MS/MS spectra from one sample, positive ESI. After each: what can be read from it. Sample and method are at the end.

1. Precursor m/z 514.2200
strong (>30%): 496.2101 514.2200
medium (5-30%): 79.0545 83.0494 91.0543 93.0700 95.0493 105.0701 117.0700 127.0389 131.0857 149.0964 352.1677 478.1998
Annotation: Low-mass fragments fit 149.0964 C10H13O+, 131.0857 C10H11+, 127.0389 C6H7O3+, 117.0700 C9H9+, 105.0701 C8H9+, 95.0493 C6H7O+, 93.0700 C7H9+, 91.0543 C7H7+, 83.0494 C5H7O+, 79.0545 C6H7+. RT = 5.3 min

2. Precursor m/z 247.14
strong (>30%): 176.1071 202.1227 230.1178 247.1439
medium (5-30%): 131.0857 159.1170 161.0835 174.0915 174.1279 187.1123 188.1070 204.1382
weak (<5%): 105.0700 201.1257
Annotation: Low-mass fragments fit 174.1279 C12H16N+. RT = 5.5 min

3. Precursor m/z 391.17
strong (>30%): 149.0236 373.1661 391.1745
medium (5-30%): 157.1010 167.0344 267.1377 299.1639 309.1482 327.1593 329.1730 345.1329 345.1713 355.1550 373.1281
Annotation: Likely calcium adduct ion: CaC16H33NO5S+. RT = 5.6 min

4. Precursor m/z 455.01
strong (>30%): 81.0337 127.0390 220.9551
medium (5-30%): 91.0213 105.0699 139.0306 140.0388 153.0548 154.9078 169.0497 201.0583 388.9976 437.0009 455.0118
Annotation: Low-mass fragments fit 169.0497 C8H9O4+, 153.0548 C8H9O3+, 127.0390 C6H7O3+, 105.0699 C8H9+, 81.0337 C5H5O+. RT = 5.4 min

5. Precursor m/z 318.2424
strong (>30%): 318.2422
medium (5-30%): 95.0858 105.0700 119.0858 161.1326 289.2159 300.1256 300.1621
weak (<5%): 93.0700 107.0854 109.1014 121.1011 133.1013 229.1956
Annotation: Low-mass fragments fit 161.1326 C12H17+, 121.1011 C9H13+, 119.0858 C9H11+, 109.1014 C8H13+, 107.0854 C8H11+, 105.0700 C8H9+, 95.0858 C7H11+, 93.0700 C7H9+. RT = 5.4 min

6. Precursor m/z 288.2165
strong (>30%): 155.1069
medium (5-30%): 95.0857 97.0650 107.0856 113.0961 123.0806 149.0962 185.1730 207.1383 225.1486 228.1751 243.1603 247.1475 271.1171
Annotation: Low-mass fragments fit 155.1069 C9H15O2+, 113.0961 C7H13O+, 97.0650 C6H9O+, 95.0857 C7H11+. RT = 5.4 min

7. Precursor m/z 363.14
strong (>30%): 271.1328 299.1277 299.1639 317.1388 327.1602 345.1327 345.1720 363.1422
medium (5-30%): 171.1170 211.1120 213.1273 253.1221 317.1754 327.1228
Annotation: Low-mass fragments fit 171.1170 C13H15+. RT = 5.4 min

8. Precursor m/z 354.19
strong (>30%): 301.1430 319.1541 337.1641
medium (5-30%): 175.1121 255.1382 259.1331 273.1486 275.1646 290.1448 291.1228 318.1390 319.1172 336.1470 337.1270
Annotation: Unassigned. RT = 5.3 min

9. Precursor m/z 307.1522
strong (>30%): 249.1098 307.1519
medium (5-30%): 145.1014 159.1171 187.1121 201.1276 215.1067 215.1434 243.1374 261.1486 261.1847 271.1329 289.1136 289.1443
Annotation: Unknown. RT = 5.4 min

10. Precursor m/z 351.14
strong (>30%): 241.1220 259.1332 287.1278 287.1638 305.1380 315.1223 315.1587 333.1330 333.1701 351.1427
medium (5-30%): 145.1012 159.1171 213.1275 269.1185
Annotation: Likely calcium adduct ion: CaC18H28O2Cl+. RT = 5.6 min

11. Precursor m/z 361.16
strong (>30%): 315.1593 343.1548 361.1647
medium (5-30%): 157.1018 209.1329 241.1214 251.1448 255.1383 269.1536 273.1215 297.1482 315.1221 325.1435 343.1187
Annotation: Unassigned. RT = 5.4 min

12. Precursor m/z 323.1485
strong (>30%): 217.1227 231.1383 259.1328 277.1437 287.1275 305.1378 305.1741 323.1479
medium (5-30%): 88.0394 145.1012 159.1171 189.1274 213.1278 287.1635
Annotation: Low-mass fragments fit 88.0394 C3H6NO2+. RT = 5.5 min

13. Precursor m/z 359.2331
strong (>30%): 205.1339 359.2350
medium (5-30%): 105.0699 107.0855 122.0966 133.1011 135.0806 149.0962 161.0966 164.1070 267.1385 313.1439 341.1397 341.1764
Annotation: Low-mass fragments fit 164.1070 C10H14NO+, 149.0962 C10H13O+, 135.0806 C9H11O+, 122.0966 C8H12N+, 107.0855 C8H11+, 105.0699 C8H9+. RT = 5.5 min

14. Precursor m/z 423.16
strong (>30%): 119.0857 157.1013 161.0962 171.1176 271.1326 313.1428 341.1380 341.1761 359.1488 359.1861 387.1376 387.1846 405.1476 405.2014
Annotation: Likely calcium adduct ion: CaC16H33NO7S+. RT = 5.6 min

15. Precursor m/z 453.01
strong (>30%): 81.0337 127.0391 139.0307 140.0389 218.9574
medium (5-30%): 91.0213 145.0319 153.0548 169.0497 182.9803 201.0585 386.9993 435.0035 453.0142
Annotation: Low-mass fragments fit 169.0497 C8H9O4+, 153.0548 C8H9O3+, 127.0391 C6H7O3+, 81.0337 C5H5O+. RT = 5.4 min

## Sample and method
Source given for the study: environmental samples
MS platform: Q Exactive
Sample: latitude and longitude as deposited: 34.85 N, 121.51 W; extract: PPL solid-phase extraction, methanol elution; material: seawater dissolved organic matter; method: C18 reverse phase, positive ESI, Q Exactive
Dataset: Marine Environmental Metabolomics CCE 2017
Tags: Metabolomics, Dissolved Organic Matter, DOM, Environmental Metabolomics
